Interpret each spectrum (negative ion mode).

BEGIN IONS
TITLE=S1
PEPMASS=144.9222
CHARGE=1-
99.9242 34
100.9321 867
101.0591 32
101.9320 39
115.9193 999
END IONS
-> Reads as inorganic or metal-containing ion. Confidence 0.80. Retention time: 279 s. CE 21.5.

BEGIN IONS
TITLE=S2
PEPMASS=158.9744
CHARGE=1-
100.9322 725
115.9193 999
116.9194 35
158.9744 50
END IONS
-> Reads as inorganic or metal-containing ion. Confidence 0.80. Retention time: 279 s. CE 21.5.

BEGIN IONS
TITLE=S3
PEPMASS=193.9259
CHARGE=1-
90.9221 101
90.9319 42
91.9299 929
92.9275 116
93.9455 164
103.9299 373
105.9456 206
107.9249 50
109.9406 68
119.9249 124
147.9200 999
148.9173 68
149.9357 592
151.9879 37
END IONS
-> Reads as inorganic or metal-containing ion. Confidence 0.80. Retention time: 279 s. CE 21.5.

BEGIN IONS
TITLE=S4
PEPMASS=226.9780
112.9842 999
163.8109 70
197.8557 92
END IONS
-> Reads as inorganic or metal-containing ion. A better scan would help confirm this. Confidence 0.78. Retention time: 279 s. CE 21.5.

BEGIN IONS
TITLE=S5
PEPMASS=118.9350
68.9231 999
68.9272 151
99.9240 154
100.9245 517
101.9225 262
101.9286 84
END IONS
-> Reads as inorganic or metal-containing ion. A better scan would help confirm this. Confidence 0.78. The spectrum may be mixed. Retention time: 280 s. CE 21.5.

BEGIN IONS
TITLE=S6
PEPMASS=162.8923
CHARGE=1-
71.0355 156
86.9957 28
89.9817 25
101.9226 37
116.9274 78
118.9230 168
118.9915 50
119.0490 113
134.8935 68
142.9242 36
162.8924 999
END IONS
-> Reads as inorganic or metal-containing ion. Confidence 0.80. The spectrum may be mixed. Retention time: 280 s. CE 21.5.

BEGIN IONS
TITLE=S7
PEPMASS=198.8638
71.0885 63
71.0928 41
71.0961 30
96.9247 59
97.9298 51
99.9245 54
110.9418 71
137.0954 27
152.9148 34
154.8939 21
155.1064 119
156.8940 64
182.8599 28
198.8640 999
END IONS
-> Reads as inorganic or metal-containing ion. Confidence 0.80. The spectrum may be mixed. Retention time: 280 s. CE 21.5.

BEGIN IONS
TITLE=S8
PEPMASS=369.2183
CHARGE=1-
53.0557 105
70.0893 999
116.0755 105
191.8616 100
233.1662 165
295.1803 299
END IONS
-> Ion formula probably C22H29N2O3-. A better scan would help confirm this. Some main peaks are unassigned, so the spectrum may be mixed. Retention time: 280 s. CE 21.5.

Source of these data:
Sample origin: Solanum lycopersicum
Instrument: Thermo Q Exactive Plus Orbitrap
Preparation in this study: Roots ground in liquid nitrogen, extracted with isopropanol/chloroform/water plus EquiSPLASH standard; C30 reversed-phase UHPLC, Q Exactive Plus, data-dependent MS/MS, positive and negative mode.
Run details: strain: Moneymaker; material: roots; method: C30 reversed phase, negative mode; treatment: control (no waterlogging); extract: isopropanol/chloroform/methanol lipid extraction
Project: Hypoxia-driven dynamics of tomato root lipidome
